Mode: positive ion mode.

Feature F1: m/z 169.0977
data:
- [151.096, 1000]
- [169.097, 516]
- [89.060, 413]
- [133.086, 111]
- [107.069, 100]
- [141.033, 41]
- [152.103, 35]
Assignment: Best ion formula, uncertain: C8H13N2O2+. This scan alone may not settle the call. Much of the strong signal is not assigned to this ion. Eluted at 0.5 min.

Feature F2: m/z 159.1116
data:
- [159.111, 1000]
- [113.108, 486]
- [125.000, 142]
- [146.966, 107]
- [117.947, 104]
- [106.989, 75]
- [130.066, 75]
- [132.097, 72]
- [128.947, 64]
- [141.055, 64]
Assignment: Low-mass fragments fit 113.108 C6H13N2+. Eluted at 0.7 min.

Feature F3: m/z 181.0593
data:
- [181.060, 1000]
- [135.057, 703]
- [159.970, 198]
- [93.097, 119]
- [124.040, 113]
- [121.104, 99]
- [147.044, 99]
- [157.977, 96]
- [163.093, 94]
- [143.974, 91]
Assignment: Unassigned. Eluted at 1.7 min.

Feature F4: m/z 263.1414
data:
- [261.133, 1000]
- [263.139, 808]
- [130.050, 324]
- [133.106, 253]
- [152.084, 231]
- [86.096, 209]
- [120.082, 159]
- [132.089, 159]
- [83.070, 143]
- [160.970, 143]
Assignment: Best ion formula, uncertain: C11H23N2O3S+. This scan alone may not settle the call. Eluted at 1.8 min.

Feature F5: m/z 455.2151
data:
- [223.072, 1000, "C10H11N2O4+"]
- [322.145, 429]
- [116.069, 387]
- [437.204, 277, "C20H29N4O7+ loss of H2O"]
- [438.204, 258]
- [122.067, 194]
- [130.086, 168, "C6H12NO2+"]
- [195.075, 165, "C9H11N2O3+"]
- [147.112, 158, "C6H15N2O2+"]
- [224.077, 135]
Assignment: Best ion formula, uncertain: C20H31N4O8+. This spectrum alone may not be enough to confirm it. Estimated probability 0.51. Eluted at 2.0 min.

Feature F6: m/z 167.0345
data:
- [167.034, 1000, "C8H7O4+ (precursor)"]
- [79.054, 539, "C6H7+ loss of C2O4"]
- [149.024, 278, "C8H5O3+ loss of H2O"]
- [123.046, 146]
- [105.046, 121]
- [84.962, 81]
- [162.007, 73]
- [105.034, 67, "C7H5O+ loss of CH2O3"]
- [164.056, 67]
- [162.058, 64]
Assignment: C8H7O4+; most likely C8H6O4 as [M+H]+. No structure assigned. Estimated probability 0.90. Eluted at 2.2 min.

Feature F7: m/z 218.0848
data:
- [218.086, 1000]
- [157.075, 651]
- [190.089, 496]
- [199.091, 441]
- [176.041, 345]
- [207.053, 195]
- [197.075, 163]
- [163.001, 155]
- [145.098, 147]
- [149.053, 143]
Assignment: Losses from the precursor: CO to 190.089. Low-mass fragments fit 157.075 C10H9N2+. Eluted at 2.3 min.

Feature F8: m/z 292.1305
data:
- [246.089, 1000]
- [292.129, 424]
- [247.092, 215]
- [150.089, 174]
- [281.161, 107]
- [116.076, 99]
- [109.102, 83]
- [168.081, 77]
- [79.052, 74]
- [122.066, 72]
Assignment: Losses from the precursor: C2H6O to 246.089. Low-mass fragments fit 109.102 C8H13+. Eluted at 2.3 min.

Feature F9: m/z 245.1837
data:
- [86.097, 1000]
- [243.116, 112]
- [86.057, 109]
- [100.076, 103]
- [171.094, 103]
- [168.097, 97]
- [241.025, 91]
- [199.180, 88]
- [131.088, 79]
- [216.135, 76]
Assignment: No annotation. Eluted at 2.4 min.

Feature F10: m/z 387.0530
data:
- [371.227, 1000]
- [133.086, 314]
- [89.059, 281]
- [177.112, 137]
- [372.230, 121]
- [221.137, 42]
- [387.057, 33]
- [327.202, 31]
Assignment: Low-mass fragments fit 133.086 C6H13O3+, 89.059 C4H9O2+. Eluted at 2.5 min.

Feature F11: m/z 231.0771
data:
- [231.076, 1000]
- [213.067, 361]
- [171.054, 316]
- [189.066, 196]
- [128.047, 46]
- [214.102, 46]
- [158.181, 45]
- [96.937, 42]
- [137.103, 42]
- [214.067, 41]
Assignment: Losses from the precursor: H2O to 213.067, C2H2O to 189.066. Eluted at 2.8 min.

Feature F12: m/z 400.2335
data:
- [193.121, 1000, "C12H17O2+"]
- [322.198, 932]
- [340.215, 779]
- [147.117, 771, "C11H15+"]
- [121.102, 267, "C9H13+"]
- [165.131, 239]
- [323.205, 182, "C15H31O7+ loss of C5H3N"]
- [130.087, 116, "C6H12NO2+"]
- [133.974, 116]
- [341.219, 99]
Assignment: Best ion formula, uncertain: C20H34NO7+. Estimated probability 0.74. Eluted at 2.9 min.

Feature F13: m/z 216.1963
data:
- [198.185, 1000, "C12H24NO+ loss of H2O"]
- [216.196, 904, "C12H26NO2+ (precursor)"]
- [199.190, 116]
Assignment: Best ion formula, uncertain: C12H26NO2+. This scan alone may not settle the call. Estimated probability 0.86. Eluted at 3.5 min.

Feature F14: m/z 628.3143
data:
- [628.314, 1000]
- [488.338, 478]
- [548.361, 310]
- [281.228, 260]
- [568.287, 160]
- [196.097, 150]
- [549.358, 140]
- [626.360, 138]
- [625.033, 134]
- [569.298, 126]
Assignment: Unassigned. Eluted at 3.7 min.

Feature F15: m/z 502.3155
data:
- [502.313, 1000, "C29H44NO6+ (precursor)"]
- [114.054, 488, "C5H8NO2+"]
- [456.310, 184, "C28H42NO4+ loss of CH2O2"]
- [133.100, 84, "C10H13+"]
- [89.060, 74]
- [500.344, 69]
- [436.085, 55]
- [158.052, 51]
- [337.241, 50, "C23H31NO+•"]
- [232.136, 47]
Assignment: Best ion formula, uncertain: C29H44NO6+. This scan alone may not settle the call. Estimated probability 0.81. Eluted at 3.9 min.

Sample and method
Source: Homo sapiens
MS platform: maXis impact HD
This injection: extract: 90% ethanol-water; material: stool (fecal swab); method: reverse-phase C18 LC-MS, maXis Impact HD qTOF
Study: American Gut Phase 1 - Metabolomics
